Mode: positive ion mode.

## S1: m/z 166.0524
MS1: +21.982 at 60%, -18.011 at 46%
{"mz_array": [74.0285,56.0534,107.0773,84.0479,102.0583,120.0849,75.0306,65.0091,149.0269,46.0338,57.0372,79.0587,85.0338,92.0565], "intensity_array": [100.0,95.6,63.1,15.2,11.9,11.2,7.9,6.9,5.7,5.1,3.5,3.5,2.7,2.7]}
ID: Composition C5H12NO3S+; not identified further. Some main peaks are unassigned, so the spectrum may be mixed. Observed at 5.8 min.

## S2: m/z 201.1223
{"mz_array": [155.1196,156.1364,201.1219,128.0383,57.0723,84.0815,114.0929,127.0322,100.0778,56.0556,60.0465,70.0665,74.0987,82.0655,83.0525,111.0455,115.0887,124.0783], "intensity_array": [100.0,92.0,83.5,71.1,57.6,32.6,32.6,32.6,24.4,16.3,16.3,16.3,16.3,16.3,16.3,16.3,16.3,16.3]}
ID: Mass differences fit CH2O2 to 155.1196. Small ions: 84.0815 C5H10N+. Commonly read as 84.0815 (lysine or pipecolate immonium), though other structures fit. Formula: undetermined. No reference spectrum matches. Observed at 5.7 min.

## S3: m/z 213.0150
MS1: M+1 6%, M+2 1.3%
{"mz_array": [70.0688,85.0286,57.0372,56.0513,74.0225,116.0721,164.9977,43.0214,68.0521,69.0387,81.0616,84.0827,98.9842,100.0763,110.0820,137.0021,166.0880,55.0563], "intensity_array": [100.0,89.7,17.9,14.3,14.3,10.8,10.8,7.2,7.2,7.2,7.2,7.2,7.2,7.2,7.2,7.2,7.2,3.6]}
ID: Formula: undetermined. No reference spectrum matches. Observed at 5.8 min.

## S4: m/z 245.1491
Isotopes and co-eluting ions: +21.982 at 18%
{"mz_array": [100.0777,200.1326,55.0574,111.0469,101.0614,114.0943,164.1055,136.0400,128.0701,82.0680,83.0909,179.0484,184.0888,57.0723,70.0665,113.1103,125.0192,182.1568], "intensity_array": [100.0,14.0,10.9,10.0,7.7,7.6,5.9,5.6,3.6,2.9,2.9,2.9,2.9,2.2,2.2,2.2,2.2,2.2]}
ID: Best ion formula, uncertain: C11H21N2O4+. Possibly formed in the source. Estimated probability 0.55. Observed at 5.8 min.
Peaks: 100.0777 C5H10NO+; 101.0614 C5H9O2+

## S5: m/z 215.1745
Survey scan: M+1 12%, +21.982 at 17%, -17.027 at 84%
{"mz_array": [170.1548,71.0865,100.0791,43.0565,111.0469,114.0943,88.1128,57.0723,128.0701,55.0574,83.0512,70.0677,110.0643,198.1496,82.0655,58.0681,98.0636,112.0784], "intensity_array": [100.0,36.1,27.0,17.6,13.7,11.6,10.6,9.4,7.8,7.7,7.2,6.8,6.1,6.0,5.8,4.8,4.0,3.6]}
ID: Tentatively N'-pentylhexanediamide, CCCCCNC(=O)CCCCC(N)=O or a related isomer (C11H22N2O2, [M+H]+). Class: Fatty Acyls. Estimated probability 0.52. Observed at 5.8 min.
Structure candidates for C11H22N2O2 [M+H]+, most likely first: N'-pentylhexanediamide, CCCCCNC(=O)CCCCC(N)=O (0.44); something else (0.56)
Peaks: 71.0865 C5H11+; 82.0655 C5H8N+; 83.0512 C5H7O+; 88.1128 C5H14N+; 128.0701 C6H10NO2+; 170.1548 C10H20NO+; 198.1496 C11H20NO2+

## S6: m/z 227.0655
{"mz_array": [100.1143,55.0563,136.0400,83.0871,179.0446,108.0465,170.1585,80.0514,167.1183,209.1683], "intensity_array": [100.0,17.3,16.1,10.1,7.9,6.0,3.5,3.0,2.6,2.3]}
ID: Formula: undetermined. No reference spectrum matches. Observed at 5.8 min.

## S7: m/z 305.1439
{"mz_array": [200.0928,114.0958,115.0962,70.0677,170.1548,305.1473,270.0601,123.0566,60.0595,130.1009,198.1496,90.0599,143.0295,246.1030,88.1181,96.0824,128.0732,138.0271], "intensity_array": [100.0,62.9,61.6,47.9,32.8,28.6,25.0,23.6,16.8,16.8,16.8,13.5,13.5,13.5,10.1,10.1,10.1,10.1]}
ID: Small ions: 96.0824 C6H10N+. Formula: undetermined. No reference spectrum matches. Observed at 5.8 min.

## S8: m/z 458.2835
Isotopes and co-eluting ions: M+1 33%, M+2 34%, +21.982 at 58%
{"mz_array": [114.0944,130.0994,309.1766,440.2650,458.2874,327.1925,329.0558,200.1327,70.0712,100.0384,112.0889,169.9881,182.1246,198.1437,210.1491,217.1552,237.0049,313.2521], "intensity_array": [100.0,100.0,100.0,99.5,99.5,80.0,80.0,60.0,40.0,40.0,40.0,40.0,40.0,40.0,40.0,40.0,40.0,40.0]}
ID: Formula: undetermined. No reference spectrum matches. Observed at 5.7 min.

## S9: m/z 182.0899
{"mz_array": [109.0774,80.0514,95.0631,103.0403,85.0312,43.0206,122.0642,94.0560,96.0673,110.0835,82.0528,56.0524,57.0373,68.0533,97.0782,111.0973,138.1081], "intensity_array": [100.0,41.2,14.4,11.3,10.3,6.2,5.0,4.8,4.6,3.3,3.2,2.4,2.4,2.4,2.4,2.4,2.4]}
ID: Small ions: 109.0774 C6H9N2+. Formula: undetermined. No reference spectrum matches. Observed at 5.7 min.

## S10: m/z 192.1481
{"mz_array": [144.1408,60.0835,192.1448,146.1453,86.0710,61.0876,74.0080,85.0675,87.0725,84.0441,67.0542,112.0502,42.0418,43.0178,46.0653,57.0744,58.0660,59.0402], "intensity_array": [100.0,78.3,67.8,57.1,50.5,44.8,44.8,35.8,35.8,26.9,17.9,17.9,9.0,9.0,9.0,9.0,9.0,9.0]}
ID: Mass differences fit CH2O2 to 146.1453. Small ions: 144.1408 C8H18NO+, 58.0660 C3H8N+, 46.0653 C2H8N+. Formula: undetermined. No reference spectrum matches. Observed at 5.8 min.

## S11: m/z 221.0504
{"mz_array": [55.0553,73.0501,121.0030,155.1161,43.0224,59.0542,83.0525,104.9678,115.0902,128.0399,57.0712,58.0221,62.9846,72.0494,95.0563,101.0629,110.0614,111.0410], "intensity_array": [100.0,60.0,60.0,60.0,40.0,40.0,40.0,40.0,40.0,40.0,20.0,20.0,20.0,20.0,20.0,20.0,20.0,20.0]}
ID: Small ions: 57.0712 C4H9+, 55.0553 C4H7+. Formula: undetermined. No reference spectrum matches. Observed at 5.7 min.

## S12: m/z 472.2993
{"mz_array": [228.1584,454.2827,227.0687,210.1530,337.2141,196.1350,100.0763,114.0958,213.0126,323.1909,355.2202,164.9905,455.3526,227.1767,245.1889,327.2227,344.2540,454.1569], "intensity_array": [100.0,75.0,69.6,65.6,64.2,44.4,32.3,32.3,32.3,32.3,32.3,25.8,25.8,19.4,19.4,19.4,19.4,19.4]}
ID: Formula: undetermined. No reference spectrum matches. The spectrum may be mixed. Observed at 5.8 min.

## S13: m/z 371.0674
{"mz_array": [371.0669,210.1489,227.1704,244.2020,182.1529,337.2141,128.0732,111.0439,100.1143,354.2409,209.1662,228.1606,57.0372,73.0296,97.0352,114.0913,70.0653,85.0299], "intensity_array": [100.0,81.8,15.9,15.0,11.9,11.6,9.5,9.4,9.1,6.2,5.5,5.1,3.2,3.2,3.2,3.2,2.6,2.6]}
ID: Small ions: 128.0732 C6H10NO2+, 100.1143 C6H14N+. Formula: undetermined. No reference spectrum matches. The spectrum may be mixed. Observed at 5.8 min.

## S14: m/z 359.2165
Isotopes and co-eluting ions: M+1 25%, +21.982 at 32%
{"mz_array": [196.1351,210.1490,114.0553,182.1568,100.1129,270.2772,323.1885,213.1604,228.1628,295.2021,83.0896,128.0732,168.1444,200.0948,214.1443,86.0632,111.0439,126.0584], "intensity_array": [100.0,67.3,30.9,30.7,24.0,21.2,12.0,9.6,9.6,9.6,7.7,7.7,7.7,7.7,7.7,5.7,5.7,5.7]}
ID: C17H31N2O6+; most likely C17H30N2O6 as [M+H]+. No structure assigned. Class: Carboxylic acids and derivatives. This scan alone may not settle the call. Estimated probability 0.90. Observed at 5.8 min.
Structure candidates for C17H30N2O6 [M+H]+, most likely first: O=C(O)CCCCCNC(=O)CCCCC(=O)NCCCCC(=O)O (in silico) (0.13); something else (0.87)
Peaks: 100.1129 C6H14N+; 111.0439 C6H7O2+; 114.0553 C5H8NO2+; 182.1568 C11H20NO+; 196.1351 C11H18NO2+; 200.0948 C9H14NO4+; 210.1490 C12H20NO2+; 213.1604 C11H21N2O2+; 214.1443 C11H20NO3+; 228.1628 C12H22NO3+; 295.2021 C16H27N2O3+

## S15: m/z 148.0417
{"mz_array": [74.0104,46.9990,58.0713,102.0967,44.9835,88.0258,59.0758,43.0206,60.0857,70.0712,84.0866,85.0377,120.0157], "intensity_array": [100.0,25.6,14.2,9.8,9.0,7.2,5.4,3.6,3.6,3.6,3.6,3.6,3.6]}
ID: Best ion formula, uncertain: C5H10NO2S+. Another ion of the same compound would help confirm this. Some main peaks are unassigned, so the spectrum may be mixed. Observed at 5.7 min.

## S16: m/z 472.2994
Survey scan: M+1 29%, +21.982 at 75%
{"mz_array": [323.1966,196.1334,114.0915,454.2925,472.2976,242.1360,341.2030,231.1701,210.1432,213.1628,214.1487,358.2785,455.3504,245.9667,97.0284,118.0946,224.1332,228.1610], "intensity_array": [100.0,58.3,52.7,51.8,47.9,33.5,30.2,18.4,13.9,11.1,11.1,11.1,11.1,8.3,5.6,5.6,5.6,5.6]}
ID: Mass differences fit H2O to 454.2925. Tentative formulas, best first: C23H42N3O7+ 0.58. If right, neutral C23H41N3O7, [M+H]+. Assuming C23H42N3O7+: fragments: 454.2925 C23H40N3O6+, 242.1360 C7H20N3O6+, 231.1701 C11H23N2O3+, 228.1610 C12H22NO3+, 213.1628 C11H21N2O2+, 196.1334 C11H18NO2+, 114.0915 C6H12NO+, 97.0284 C5H5O2+. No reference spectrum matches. Observed at 5.7 min.

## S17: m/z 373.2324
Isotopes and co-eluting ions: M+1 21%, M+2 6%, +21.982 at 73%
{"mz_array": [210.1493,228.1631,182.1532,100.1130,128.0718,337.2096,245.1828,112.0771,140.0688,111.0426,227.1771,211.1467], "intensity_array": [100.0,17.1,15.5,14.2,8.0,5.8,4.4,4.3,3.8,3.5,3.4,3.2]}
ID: [M+H]+ of C18H32N2O6, probably O=C(O)CCCCC(=O)NCCCCCCNC(=O)CCCCC(=O)O. Estimated probability 0.77. Observed at 5.7 min.
Structure candidates for C18H32N2O6 [M+H]+, most likely first: O=C(O)CCCCC(=O)NCCCCCCNC(=O)CCCCC(=O)O (0.77); something else (0.23)
Peaks: 100.1130 C6H14N+; 112.0771 C6H10NO+; 128.0718 C6H10NO2+; 210.1493 C12H20NO2+; 228.1631 C12H22NO3+

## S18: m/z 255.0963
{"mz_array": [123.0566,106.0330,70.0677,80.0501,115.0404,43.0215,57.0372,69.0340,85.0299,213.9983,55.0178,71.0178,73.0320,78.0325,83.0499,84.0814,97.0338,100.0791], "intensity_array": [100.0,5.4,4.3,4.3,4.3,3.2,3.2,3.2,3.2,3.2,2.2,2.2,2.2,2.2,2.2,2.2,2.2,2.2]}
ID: Mass differences fit C5H8O4 to 123.0566. Tentative formulas, best first: C11H15N2O5+ 0.63. If right, neutral C11H14N2O5, [M+H]+. Assuming C11H15N2O5+: fragment formulas: 123.0566 C6H7N2O+, 115.0404 C5H7O3+, 80.0501 C5H6N+. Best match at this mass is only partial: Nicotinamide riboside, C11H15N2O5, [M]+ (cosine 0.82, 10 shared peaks). Observed at 5.8 min.

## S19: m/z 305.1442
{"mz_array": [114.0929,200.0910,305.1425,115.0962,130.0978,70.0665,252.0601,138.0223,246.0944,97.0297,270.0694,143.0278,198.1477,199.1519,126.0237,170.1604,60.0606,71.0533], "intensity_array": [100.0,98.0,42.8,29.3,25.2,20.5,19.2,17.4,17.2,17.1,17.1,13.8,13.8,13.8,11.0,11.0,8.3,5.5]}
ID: Small ions: 70.0665 C4H8N+. Commonly read as 70.0665 (proline immonium), though other structures fit. Formula: undetermined. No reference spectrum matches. Observed at 5.7 min.

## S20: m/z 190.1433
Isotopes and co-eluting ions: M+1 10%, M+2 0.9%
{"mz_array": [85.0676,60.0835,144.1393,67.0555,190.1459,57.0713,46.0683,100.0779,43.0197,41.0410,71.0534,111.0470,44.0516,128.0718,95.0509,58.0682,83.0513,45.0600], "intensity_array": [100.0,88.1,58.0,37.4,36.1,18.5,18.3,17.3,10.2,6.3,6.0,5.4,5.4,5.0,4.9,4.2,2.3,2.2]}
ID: C9H20NO3+; most likely C9H19NO3 as [M+H]+. No structure assigned. Some main peaks are unassigned, so the spectrum may be mixed. Observed at 5.7 min.

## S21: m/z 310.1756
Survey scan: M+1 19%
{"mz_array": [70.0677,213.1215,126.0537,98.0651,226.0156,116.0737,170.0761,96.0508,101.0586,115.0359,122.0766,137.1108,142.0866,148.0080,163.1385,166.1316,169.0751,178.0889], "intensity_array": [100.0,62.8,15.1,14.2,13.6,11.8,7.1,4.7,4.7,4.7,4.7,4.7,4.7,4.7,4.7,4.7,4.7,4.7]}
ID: Best ion formula, uncertain: C15H24N3O4+. This spectrum alone may not be enough to confirm it. Some main peaks are unassigned, so the spectrum may be mixed. Observed at 5.7 min.

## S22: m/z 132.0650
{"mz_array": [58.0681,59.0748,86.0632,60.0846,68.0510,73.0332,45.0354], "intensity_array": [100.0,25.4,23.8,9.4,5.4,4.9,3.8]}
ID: C5H10NO3+; most likely C5H9NO3 as [M+H]+. No structure assigned. Some main peaks are unassigned, so the spectrum may be mixed. Observed at 5.7 min.

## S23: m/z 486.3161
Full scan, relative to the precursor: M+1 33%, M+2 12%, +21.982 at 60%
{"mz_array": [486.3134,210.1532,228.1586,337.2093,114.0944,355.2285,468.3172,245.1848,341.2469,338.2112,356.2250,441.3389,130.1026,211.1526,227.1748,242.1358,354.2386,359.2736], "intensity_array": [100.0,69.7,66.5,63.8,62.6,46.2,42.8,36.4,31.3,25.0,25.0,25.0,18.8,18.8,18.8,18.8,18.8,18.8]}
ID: Formula: undetermined. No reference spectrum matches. Observed at 5.7 min.

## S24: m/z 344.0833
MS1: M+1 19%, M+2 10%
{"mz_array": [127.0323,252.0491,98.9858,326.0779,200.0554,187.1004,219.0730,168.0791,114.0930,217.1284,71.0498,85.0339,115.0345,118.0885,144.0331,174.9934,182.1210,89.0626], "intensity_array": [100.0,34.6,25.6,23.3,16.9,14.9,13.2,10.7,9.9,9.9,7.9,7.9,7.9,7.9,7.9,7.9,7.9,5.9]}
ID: Mass differences fit H2O to 326.0779. Small ions: 118.0885 C5H12NO2+. Formula: undetermined. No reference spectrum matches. Observed at 5.7 min.

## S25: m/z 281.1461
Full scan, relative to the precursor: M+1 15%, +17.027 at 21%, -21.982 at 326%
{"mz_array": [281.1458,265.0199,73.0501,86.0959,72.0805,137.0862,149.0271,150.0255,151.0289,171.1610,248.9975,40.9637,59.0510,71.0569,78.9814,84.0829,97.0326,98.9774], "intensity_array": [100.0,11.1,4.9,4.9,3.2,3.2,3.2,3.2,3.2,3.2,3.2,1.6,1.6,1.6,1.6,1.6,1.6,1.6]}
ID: Small ions: 86.0959 C5H12N+, 84.0829 C5H10N+, 72.0805 C4H10N+, 59.0510 C3H7O+. Commonly read as 86.0959 (leucine or isoleucine immonium), though other structures fit. Formula: undetermined. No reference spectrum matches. Observed at 5.7 min.

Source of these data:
Species: Haliotis discus hannai
Acquired on: ABI Sciex 5600 TripleTOF
Sample: material: hepatopancreas; treatment: 31 °C acute heat for 3 hours; acclimation: 30 °C for 62 days; method: positive ion mode, HILIC; heat exposure: group H exposure to 31°C for 3hours; chromatography: HILIC; Acquity UPLC BEH Amide (100 x 2.1mm, 1.7µm)
Title: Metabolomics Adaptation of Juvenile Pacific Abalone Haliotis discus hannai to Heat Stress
